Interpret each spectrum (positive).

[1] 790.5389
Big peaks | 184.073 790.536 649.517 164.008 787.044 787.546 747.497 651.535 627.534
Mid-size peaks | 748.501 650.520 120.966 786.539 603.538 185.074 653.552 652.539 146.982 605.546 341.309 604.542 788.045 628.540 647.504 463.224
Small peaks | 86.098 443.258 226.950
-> Best ion formula, uncertain: C45H77NO8P+. A better scan would help confirm this. Retention 578 s.

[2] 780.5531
Big peaks | 146.982 [C2H5NaO4P+] 780.552 [precursor] 184.073 597.486 721.478 [C39H71NaO8P+ (C3H9N lost)] 723.493 [C39H73NaO8P+ (C3H7N lost)] 575.504 722.481 [C39H72NaO8P+•] 599.501 598.490
Mid-size peaks | 577.520 [C37H69O4+] 724.498 86.097 [C5H12N+] 600.503 576.509 164.992 [C2H7NaO5P+] 578.519
Small peaks | 386.278 385.274 465.240 441.237 239.238 467.253 95.086 147.985 185.075
-> Tentatively the lipid PC 34:2 (C42H80NO8P, [M+Na]+). Retention 585 s.

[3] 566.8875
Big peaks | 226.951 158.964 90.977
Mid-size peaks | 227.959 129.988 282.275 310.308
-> Likely inorganic or metal-containing ion. Retention 610 s.

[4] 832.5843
Big peaks | 184.073 146.982 [C2H5NaO4P+] 832.585 [precursor]
Mid-size peaks | 649.517 829.553 646.489 830.566 773.513 771.489 645.484 647.499 770.484 185.075 650.523 774.511
Small peaks | 86.097 [C5H12N+] 769.479 651.536 648.503 828.549 623.508 627.533 207.997 775.523
-> Best ion formula, uncertain: C46H84NNaO8P+. Class: Glycerophospholipids. Retention 539 s.

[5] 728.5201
Big peaks | 184.073 146.981 [C2H5NaO4P+] 728.518 [precursor] 669.446 [C35H67NaO8P+ (C3H9N lost)] 339.291 [C21H39O3+] 545.455 523.473 [C33H63O4+] 337.274 [C21H37O3+] 670.449 585.522 [C37H70NaO3+]
Mid-size peaks | 524.474 546.455 86.096 [C5H12N+] 340.291 586.532 [C35H73NO3P+] 361.274 [C23H37O3+] 668.500 164.993 [C2H7NaO5P+] 362.279 671.453 542.488 [C34H65NNaO2+] 587.529 666.484 544.506 185.076
Small peaks | 338.277 95.085 [C7H11+] 211.202
-> Best ion formula, uncertain: C38H76NNaO8P+. Class: Glycerophospholipids. Retention 554 s.

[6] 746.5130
Big peaks | 184.073
Mid-size peaks | 361.274 [C23H37O3+] 703.467 [C39H69NaO7P+ (C2H5N lost)] 746.508 [precursor] 602.523 164.008 [C2H8NNaO4P+] 387.288 603.535 [C39H71O4+] 605.549 185.076
Small peaks | 744.560 609.523 [C39H70NaO3+] 279.268 [C19H35O+] 120.966 385.271 390.277 604.534 121.102 704.466 605.488 601.519 364.263 606.558 269.226 203.177 123.116 743.509
-> Best ion formula, uncertain: C41H74NNaO7P+. Retention 536 s.

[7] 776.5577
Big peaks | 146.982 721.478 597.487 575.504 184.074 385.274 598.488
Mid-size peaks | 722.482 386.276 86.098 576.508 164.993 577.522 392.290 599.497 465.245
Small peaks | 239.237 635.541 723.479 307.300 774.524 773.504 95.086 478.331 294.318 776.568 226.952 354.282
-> Best ion formula, uncertain: C45H79NO7P+. Retention 585 s.

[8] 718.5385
Big peaks | 577.521 [C37H69O4+] 578.522
Mid-size peaks | 579.524 184.073 308.297 265.253 [C18H33O+]
Small peaks | 239.238 716.803 185.074 264.272 578.454 247.246 339.285 109.101 95.084 226.950 85.103 282.279
-> Composition C39H77NO8P+; not identified further. Class: Glycerophospholipids. A better scan would help confirm this. Retention 590 s.

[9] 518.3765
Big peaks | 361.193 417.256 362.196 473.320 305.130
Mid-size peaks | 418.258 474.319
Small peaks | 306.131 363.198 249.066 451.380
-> Neutral losses: C2H7N to 473.320. Ranked ion formulas (unconfirmed): C31H53NO3P+, score 0.12. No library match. Retention 555 s.

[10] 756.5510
Big peaks | 184.073 146.981 756.551 [precursor] 697.479 [C39H70O8P+ (C3H9N lost)] 754.540 573.485 [C37H65O4+]
Mid-size peaks | 551.502 [C35H67O4+] 571.471 [C37H63O4+] 695.463 574.487 696.469 698.481 549.488 [C35H65O4+] 552.509 612.543 86.097 [C5H12N+]
Small peaks | 572.476 185.077 441.238 550.492 239.236 164.992 699.480 575.492 613.543 694.510 147.984
-> C42H79NO8P+; most likely C42H78NO8P as [M+H]+. No structure assigned. Class: Glycerophospholipids. Retention 557 s.

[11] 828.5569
Big peaks | 184.073
Mid-size peaks | 146.981 [C2H5NaO4P+] 828.555 [precursor] 645.484 769.478 [C43H71NaO8P+ (C3H9N lost)] 770.476 [C42H70NNaO8P+ (C4H10 lost)] 649.520 [C43H69O4+] 773.509 623.508 771.498 646.495
Small peaks | 185.075 208.000 647.501 226.958 86.096 648.503 650.518 772.502 624.514 305.985 164.993
-> Best ion formula, uncertain: C46H80NNaO8P+. Class: Glycerophospholipids. Retention 544 s.

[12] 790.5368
Big peaks | 184.073 787.044 787.546 649.518 [C43H69O4+] 790.543 [precursor] 164.007 651.536 [C43H71O4+]
Mid-size peaks | 747.496 [C43H72O8P+ (C2H5N lost)] 788.048 603.534 [C39H71O4+] 146.981 786.539 185.076 120.966 748.500 653.561 650.519 604.539 652.541 627.540 788.547 341.304 [C21H41O3+]
Small peaks | 628.536 605.554 782.566 267.269 749.501 667.526
-> Best ion formula, uncertain: C45H77NO8P+. Class: Glycerophospholipids. A better scan would help confirm this. Retention 576 s.

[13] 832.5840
Big peaks | 832.582 [precursor] 146.981 649.517 773.509 [C45H74O8P+ (C3H9N lost)] 830.567 647.503 184.072 771.494 650.521 774.513 648.503 772.496
Mid-size peaks | 627.535 [C41H71O4+] 86.097 [C5H12N+] 651.527 625.520 [C41H69O4+] 775.516 341.305 [C21H41O3+] 164.992 489.238 [C27H38O6P+] 628.539 626.527 [C37H73NO4P+]
Small peaks | 339.292 207.997 203.178 629.543 652.532 185.073
-> Best ion formula, uncertain: C48H83NO8P+. A better scan would help confirm this. Retention 562 s.

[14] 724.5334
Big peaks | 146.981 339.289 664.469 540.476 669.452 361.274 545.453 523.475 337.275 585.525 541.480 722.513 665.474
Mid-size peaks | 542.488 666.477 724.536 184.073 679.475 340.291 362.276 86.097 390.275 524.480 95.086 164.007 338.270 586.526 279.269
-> Neutral losses: C2H7N to 679.475. By mass alone: 95.086 C7H11+. No confident formula. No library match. Retention 560 s.

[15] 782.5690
Big peaks | 184.073 146.981 782.568 [precursor] 723.495 [C41H72O8P+ (C3H9N lost)] 780.552 599.501 [C39H67O4+]
Mid-size peaks | 597.487 577.521 [C37H69O4+] 721.478 724.498 600.505 578.522 722.483 86.097 [C5H12N+] 598.490 575.504 [C37H67O4+] 185.075 164.993
Small peaks | 576.509 725.502 147.986 265.251 467.253
-> Best ion formula, uncertain: C44H81NO8P+. Class: Glycerophospholipids. Retention 579 s.

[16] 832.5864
Big peaks | 184.073 832.580 [precursor]
Mid-size peaks | 146.981 [C2H5NaO4P+] 649.518 773.510 [C43H75NaO8P+ (C3H9N lost)] 207.997 [C3H8NNaO6P+] 774.513 651.534 830.564 650.521 185.075
Small peaks | 647.499 771.492 770.486 86.096 627.532 829.555 646.487 628.539 775.506 645.484 652.532
-> Best ion formula, uncertain: C46H84NNaO8P+. Class: Glycerophospholipids. Retention 549 s.

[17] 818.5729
Big peaks | 184.073 146.982 804.551 [C46H79NO8P+ (CH2 lost)]
Mid-size peaks | 815.545 621.486 757.513 [C45H74O7P+ (C2H7NO lost)] 649.516 816.559 772.493 164.009 674.523 745.474 773.510 [C45H74O8P+ (C2H7N lost)] 816.046 754.539 [C42H77NO8P+ (C5H4 lost)] 771.491 86.096 [C5H12N+] 647.497 [C36H72O7P+] 759.527 [C45H76O7P+ (C2H5NO lost)] 805.551 746.493 677.553 [C45H73O4+] 185.075 756.550 758.522 761.480 755.533 814.527
-> Best ion formula, uncertain: C47H81NO8P+. Class: Glycerophospholipids. A better scan would help confirm this. Retention 562 s.

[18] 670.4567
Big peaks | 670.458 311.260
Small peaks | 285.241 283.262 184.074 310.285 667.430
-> Ranked ion formulas (unconfirmed): C36H64NO10+, score 0.09. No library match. Retention 526 s.

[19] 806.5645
Big peaks | 184.073 146.981 806.568 [precursor]
Mid-size peaks | 623.503 747.493 [C43H72O8P+ (C3H9N lost)] 804.558 749.509 [C43H74O8P+ (C3H7N lost)] 624.501 625.516 745.478 621.483 [C34H70O7P+] 622.492 226.952 86.097 [C5H12N+]
Small peaks | 748.499 750.509 [C42H73NO8P+ (C4H8 lost)] 602.531 [C42H68NO+] 601.520 [C39H69O4+] 603.528 746.481 626.522 185.074 721.468 599.513 207.999 649.518 803.567
-> C46H81NO8P+; most likely C46H80NO8P as [M+H]+. No structure assigned. Class: Glycerophospholipids. Retention 594 s.

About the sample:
Source: Mus musculus
MS platform: impact
Preparation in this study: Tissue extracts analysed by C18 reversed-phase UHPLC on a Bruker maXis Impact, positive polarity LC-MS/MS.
Sample: material: vagina; treatment: Candida colonization; method: C18 RP-UHPLC positive maXis Impact
